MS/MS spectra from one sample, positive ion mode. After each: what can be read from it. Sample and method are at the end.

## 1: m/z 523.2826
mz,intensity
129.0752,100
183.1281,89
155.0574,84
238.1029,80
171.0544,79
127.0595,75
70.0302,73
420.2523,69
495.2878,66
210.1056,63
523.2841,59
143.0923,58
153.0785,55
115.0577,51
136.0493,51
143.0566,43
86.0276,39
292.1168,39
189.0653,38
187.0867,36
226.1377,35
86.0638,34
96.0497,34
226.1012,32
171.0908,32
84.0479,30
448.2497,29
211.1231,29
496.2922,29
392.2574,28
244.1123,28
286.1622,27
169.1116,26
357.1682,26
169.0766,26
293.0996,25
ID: Losses from the precursor: CO to 495.2878, C2H5NO2 to 448.2497. Low-mass fragments fit 169.0766 C11H9N2+, 143.0923 C5H11N4O+. No formula scored well. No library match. RT 2.4 min.

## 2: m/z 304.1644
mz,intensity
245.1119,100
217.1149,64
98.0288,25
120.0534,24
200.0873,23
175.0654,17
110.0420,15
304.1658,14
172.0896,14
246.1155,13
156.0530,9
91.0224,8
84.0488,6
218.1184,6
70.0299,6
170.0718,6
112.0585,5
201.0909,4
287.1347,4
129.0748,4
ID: Reads as magnesium adduct ion (MgC14H29O3Cl+). Confidence 0.91. RT 1.0 min.

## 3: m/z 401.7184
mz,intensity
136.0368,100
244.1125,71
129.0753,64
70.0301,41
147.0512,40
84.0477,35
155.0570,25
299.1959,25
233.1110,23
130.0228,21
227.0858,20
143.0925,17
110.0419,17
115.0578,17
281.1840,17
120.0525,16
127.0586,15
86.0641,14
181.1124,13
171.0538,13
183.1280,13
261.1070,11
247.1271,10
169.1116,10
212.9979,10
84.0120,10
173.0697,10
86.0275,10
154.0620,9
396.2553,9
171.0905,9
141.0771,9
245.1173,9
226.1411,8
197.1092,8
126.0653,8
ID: Low-mass fragments fit 143.0925 C5H11N4O+, 141.0771 C5H9N4O+. No formula scored well. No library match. RT 2.4 min.

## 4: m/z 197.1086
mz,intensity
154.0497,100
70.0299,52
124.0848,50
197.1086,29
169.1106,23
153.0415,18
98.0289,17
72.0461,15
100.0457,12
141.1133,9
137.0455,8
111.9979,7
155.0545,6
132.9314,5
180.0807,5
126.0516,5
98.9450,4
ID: No formula scored well. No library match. RT 1.4 min.

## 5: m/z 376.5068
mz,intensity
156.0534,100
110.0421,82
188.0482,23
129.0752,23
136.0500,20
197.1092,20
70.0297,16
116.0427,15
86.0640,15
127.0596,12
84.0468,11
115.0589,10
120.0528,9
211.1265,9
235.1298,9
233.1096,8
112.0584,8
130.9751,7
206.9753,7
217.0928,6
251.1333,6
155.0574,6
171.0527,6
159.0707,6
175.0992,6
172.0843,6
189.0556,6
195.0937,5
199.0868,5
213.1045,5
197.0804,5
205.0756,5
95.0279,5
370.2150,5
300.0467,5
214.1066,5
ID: Reads as inorganic or metal-containing ion. This scan alone may not settle the call. Confidence 0.58. RT 0.9 min.

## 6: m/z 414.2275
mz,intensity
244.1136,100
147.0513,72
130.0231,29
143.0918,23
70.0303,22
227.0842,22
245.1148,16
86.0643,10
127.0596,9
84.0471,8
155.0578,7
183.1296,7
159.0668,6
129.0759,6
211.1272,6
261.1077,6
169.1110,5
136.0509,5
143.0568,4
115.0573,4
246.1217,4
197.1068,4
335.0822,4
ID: Reads as magnesium adduct ion (MgC18H36N3O4S+). Confidence 0.63. RT 1.3 min.

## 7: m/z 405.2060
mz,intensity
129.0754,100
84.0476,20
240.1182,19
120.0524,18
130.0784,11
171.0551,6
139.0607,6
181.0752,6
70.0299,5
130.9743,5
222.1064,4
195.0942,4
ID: Reads as magnesium adduct ion (MgC14H34N2O8Na+). Confidence 0.58. RT 2.1 min.

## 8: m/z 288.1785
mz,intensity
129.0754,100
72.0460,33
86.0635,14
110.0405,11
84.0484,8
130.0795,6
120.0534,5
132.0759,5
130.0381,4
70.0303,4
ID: Reads as magnesium adduct ion (MgC13H28O5+). Confidence 0.64. RT 2.3 min.

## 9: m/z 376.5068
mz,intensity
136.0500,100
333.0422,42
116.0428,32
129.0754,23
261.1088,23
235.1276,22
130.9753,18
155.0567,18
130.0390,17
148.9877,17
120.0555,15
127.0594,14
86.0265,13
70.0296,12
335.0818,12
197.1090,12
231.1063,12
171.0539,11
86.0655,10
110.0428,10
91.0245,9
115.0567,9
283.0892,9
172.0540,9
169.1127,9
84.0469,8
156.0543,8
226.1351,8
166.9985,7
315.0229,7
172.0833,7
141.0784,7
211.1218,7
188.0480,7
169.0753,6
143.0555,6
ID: Low-mass fragments fit 136.0500 C6H6N3O+. No formula scored well. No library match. RT 1.6 min.

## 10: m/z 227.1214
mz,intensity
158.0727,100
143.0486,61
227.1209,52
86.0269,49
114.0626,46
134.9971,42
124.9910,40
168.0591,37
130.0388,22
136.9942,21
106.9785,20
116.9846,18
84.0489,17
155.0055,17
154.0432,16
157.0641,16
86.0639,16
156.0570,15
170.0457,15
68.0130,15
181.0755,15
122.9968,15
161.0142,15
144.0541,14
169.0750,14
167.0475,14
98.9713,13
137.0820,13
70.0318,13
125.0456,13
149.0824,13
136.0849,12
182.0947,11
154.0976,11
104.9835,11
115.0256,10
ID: Low-mass fragments fit 68.0130 C3H2NO+. No formula scored well. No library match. RT 1.4 min.

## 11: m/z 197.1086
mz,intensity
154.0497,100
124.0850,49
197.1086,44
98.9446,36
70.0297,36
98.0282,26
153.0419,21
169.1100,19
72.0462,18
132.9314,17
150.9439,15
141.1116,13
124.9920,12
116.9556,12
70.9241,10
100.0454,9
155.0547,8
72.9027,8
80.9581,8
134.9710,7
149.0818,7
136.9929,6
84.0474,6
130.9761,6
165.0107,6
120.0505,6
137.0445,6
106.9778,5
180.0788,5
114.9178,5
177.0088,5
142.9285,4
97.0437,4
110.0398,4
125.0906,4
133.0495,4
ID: No formula scored well. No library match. RT 2.0 min.

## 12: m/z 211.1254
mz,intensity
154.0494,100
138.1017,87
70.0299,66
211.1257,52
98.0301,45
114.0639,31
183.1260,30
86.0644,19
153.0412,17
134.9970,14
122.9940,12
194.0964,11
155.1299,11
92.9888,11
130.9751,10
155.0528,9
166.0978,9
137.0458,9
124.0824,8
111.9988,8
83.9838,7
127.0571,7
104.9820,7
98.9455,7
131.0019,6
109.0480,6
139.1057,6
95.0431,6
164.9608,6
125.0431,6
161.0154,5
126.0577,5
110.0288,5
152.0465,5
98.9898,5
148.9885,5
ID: No formula scored well. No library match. RT 1.9 min.

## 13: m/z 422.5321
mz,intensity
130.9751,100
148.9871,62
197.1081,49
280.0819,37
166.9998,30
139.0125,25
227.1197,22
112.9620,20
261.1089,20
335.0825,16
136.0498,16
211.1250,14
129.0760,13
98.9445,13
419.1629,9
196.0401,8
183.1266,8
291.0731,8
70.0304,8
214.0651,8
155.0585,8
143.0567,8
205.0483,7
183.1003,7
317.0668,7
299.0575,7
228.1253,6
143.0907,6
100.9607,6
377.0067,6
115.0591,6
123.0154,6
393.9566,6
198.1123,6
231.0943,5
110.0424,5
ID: Reads as inorganic or metal-containing ion. This scan alone may not settle the call. Confidence 0.78. RT 1.7 min.

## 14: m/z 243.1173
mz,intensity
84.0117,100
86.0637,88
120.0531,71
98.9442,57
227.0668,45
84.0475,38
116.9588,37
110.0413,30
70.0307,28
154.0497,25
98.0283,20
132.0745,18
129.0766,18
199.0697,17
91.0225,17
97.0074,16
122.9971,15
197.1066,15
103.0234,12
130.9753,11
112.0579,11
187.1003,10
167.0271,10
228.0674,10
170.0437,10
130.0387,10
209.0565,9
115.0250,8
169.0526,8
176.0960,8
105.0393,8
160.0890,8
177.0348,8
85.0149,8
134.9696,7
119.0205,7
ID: No formula scored well. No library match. RT 2.4 min.

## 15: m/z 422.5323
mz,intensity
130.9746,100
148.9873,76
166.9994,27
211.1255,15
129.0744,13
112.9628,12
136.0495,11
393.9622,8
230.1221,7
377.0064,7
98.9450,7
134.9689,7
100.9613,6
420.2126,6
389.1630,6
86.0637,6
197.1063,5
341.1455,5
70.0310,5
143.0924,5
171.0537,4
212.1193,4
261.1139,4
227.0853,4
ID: Reads as inorganic or metal-containing ion. Confidence 0.80. RT 1.1 min.

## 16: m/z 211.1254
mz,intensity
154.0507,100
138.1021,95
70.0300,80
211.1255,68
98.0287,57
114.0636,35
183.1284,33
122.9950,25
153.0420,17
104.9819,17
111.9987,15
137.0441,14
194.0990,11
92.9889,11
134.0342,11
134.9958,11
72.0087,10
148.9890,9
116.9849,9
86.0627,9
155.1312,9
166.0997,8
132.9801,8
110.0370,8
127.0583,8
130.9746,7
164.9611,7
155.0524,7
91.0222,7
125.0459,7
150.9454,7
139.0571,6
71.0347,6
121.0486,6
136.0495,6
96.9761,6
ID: Losses from the precursor: NH3 to 194.0990. No formula scored well. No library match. RT 1.3 min.

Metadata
Organism or sample type: Propionibacterium sp.
Acquired on: impact HD
Material: culture extract of skin isolate
Setting: human skin isolate
Medium: TSB
Extract: SPE HLB, 100% MeOH elution
Data set: Human Skin Microbiome Isolates
Tags: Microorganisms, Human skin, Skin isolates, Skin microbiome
